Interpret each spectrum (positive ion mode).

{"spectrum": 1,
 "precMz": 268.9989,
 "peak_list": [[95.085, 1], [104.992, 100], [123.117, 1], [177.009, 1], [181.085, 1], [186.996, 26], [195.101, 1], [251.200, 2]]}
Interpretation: Likely salt cluster ion: C6H9O6Na4+. Estimated probability 0.97. tR 84.2 min.

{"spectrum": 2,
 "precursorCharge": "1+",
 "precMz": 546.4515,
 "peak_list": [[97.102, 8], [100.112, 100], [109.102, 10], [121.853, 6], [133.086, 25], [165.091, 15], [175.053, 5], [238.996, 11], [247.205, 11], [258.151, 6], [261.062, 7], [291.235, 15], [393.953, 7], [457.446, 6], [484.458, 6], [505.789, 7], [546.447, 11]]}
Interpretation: Best ion formula, uncertain: C34H60NO4+. This scan alone may not settle the call. Estimated probability 0.78. tR 84.5 min.
Peaks:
546.447 C34H60NO4+ (precursor)
247.205 C17H27O+
165.091 C10H13O2+
109.102 C8H13+
100.112 C6H14N+
97.102 C7H13+

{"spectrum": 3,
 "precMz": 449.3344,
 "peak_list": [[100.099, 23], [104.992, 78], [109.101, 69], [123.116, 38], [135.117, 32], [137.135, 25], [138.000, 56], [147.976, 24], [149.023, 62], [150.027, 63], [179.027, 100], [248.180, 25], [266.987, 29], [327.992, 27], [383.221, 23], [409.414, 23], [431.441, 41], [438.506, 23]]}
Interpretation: Small ions: 135.117 C10H15+, 123.116 C9H15+, 109.101 C8H13+. tR 84.5 min.

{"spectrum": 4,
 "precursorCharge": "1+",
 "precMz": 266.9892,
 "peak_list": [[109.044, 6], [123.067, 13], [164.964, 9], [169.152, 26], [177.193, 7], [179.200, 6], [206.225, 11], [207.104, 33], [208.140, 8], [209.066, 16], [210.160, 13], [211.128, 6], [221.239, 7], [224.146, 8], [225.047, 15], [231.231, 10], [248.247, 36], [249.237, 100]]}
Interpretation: Reads as inorganic or metal-containing ion. This scan alone may not settle the call. Estimated probability 0.78. tR 84.6 min.

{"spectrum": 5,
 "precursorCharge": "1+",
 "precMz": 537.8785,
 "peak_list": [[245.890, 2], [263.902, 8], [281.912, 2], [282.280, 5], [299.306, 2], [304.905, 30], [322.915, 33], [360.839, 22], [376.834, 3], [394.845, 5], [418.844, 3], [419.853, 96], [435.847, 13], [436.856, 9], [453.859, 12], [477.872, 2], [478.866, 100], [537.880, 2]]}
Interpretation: Reads as inorganic or metal-containing ion. Estimated probability 0.80. tR 84.7 min.

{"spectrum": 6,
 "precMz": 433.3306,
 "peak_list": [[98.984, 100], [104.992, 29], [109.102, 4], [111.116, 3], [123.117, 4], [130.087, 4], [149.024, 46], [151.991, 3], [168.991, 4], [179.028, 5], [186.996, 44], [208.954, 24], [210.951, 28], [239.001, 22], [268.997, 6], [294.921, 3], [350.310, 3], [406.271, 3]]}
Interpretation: Best ion formula, uncertain: C27H45O4+. This scan alone may not settle the call. Some main peaks are unassigned, so the spectrum may be mixed. tR 84.7 min.

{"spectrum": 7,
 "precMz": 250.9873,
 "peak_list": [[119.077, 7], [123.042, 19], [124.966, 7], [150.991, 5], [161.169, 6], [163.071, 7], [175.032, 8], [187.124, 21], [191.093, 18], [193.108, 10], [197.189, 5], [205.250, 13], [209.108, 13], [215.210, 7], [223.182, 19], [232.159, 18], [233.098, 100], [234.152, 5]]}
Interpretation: Reads as inorganic or metal-containing ion. This scan alone may not settle the call. Estimated probability 0.78. tR 84.8 min.

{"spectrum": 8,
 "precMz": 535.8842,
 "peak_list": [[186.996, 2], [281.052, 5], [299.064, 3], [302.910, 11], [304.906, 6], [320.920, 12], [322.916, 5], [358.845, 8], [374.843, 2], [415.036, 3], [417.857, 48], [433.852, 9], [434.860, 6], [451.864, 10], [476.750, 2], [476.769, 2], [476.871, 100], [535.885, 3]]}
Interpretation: Reads as inorganic or metal-containing ion. Estimated probability 0.80. tR 84.8 min.

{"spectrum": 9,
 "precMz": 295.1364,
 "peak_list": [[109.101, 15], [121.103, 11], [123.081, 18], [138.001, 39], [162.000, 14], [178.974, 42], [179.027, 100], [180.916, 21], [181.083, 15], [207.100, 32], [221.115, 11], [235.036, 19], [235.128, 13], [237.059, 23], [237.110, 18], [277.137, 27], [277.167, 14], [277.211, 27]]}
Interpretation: Small ions: 123.081 C8H11O+, 109.101 C8H13+. tR 85.0 min.

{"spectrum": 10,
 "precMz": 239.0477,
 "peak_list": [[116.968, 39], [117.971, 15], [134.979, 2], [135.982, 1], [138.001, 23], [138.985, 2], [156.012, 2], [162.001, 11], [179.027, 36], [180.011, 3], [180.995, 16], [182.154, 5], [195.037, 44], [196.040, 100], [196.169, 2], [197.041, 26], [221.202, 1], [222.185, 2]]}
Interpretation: Best ion formula, uncertain: C10H11N2O3S+. This scan alone may not settle the call. tR 85.0 min.

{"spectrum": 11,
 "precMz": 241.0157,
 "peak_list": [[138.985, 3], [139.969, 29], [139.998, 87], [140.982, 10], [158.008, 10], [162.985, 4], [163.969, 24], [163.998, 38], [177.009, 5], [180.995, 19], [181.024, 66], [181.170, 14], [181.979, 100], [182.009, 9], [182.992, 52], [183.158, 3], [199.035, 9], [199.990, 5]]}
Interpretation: Likely calcium adduct ion: CaC4H13N2O5S+. Estimated probability 0.69. tR 85.1 min.

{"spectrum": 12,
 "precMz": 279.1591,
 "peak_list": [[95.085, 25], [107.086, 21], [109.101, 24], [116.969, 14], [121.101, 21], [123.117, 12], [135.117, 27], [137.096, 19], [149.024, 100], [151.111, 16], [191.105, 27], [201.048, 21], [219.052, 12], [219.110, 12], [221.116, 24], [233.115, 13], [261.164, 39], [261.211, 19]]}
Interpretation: Ion C16H23O4+, likely [M+H]+ of C16H22O4; structure open. Estimated probability 0.84. tR 85.3 min.
Possible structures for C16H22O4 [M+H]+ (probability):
0.10 Dibutyl phthalate, CCCCOC(=O)c1ccccc1C(=O)OCCCC
0.90 something else
Peaks:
151.111 C10H15O+ loss of C6H8O3
149.024 C8H5O3+ loss of C8H18O
137.096 C9H13O+ loss of C7H10O3
135.117 C10H15+ loss of C6H8O4
123.117 C9H15+ loss of C7H8O4
121.101 C9H13+ loss of C7H10O4
109.101 C8H13+ loss of C8H10O4
107.086 C8H11+ loss of C8H12O4
95.085 C7H11+ loss of C9H12O4

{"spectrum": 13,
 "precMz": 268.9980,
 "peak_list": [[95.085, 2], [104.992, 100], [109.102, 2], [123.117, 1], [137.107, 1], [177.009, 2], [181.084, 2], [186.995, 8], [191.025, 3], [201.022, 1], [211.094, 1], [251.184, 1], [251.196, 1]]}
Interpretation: Likely salt cluster ion: C6H9O6Na4+. Estimated probability 0.97. tR 85.5 min.

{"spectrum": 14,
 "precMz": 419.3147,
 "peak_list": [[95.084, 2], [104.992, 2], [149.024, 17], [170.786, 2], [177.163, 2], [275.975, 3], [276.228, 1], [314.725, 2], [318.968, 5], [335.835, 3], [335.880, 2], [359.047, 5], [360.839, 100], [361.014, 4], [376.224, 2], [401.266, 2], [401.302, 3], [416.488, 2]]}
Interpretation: Ion C26H43O4+, likely [M+H]+ of C26H42O4; structure open. tR 85.5 min.

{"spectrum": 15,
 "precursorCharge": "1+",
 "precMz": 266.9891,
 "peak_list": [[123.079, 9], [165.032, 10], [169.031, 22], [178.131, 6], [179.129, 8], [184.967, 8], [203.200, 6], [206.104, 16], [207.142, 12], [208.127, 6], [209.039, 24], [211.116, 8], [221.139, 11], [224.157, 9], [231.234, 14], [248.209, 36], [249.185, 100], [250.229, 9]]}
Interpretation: Reads as inorganic or metal-containing ion. This scan alone may not settle the call. Estimated probability 0.78. tR 85.8 min.

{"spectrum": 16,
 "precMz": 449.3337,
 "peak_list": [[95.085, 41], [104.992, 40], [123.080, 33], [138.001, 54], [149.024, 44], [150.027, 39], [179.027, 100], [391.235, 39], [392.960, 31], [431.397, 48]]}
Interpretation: Best ion formula, uncertain: C26H45N2O4+. This scan alone may not settle the call. tR 85.8 min.

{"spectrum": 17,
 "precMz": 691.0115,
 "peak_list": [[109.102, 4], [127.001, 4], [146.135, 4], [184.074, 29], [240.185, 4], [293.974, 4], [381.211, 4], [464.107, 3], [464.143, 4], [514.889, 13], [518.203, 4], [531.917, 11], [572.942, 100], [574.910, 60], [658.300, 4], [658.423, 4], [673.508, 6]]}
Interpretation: Reads as inorganic or metal-containing ion. Estimated probability 0.80. tR 85.8 min.

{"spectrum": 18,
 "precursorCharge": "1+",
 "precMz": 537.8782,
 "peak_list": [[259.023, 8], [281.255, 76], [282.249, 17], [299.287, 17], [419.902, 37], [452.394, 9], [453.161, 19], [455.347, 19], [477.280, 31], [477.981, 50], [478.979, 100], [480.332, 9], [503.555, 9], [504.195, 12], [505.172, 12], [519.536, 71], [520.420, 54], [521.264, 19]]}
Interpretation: Reads as inorganic or metal-containing ion. This scan alone may not settle the call. Estimated probability 0.78. tR 85.9 min.

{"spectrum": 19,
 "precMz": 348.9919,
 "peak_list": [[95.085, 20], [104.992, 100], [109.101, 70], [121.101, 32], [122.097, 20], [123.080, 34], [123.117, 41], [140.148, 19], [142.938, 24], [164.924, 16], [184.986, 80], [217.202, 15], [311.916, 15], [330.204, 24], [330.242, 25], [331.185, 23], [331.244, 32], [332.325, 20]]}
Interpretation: Small ions: 123.117 C9H15+, 122.097 C8H12N+, 121.101 C9H13+, 109.101 C8H13+. tR 85.9 min.

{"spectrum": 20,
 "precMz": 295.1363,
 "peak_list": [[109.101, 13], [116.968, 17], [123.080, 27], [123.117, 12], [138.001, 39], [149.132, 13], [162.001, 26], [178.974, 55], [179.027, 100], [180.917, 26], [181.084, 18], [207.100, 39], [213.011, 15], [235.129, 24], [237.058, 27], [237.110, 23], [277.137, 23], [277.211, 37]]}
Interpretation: Small ions: 149.132 C11H17+, 123.117 C9H15+, 109.101 C8H13+. tR 86.1 min.

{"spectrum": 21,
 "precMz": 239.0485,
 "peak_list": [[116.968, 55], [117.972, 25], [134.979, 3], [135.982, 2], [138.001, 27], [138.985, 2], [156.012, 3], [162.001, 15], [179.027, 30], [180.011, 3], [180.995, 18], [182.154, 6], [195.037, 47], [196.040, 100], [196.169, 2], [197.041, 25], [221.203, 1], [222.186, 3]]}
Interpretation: Reads as inorganic or metal-containing ion. This scan alone may not settle the call. Estimated probability 0.56. tR 86.2 min.

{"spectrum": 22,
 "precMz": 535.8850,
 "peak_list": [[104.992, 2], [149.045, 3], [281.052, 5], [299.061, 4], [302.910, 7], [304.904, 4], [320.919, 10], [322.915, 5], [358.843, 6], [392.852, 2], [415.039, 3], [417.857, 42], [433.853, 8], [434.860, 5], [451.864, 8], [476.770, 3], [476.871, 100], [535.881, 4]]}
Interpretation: Reads as inorganic or metal-containing ion. Estimated probability 0.80. tR 86.5 min.

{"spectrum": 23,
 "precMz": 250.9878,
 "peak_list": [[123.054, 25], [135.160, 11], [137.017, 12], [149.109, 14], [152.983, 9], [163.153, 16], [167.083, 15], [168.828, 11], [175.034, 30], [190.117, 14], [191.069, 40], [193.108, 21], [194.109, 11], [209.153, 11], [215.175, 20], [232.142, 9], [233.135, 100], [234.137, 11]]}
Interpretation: Reads as inorganic or metal-containing ion. This scan alone may not settle the call. Estimated probability 0.78. tR 86.7 min.

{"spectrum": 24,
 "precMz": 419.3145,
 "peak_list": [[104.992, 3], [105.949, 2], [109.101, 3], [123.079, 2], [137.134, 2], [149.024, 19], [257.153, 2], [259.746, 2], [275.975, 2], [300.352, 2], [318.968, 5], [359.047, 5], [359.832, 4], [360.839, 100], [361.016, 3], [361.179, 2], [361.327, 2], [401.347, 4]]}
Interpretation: Ion C26H43O4+, likely [M+H]+ of C26H42O4; structure open. tR 86.7 min.

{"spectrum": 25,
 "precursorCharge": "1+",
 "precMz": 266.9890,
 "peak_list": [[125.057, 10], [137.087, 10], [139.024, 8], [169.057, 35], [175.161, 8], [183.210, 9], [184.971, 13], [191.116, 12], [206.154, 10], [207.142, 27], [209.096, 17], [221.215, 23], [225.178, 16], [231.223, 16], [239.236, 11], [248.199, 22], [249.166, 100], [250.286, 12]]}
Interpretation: Reads as inorganic or metal-containing ion. This scan alone may not settle the call. Estimated probability 0.78. tR 86.9 min.

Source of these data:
Organism or sample type: Homo sapiens
MS platform: LTQ Orbitrap Velos
Study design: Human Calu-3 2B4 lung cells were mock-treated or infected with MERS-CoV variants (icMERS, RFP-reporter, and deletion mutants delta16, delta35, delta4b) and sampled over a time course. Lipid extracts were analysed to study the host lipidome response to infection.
Sample: material: Calu-3 2B4 cells; method: lipidomics, positive mode; treatment: MERS-CoV delta4b mutant infection; time: 0 hours
Project: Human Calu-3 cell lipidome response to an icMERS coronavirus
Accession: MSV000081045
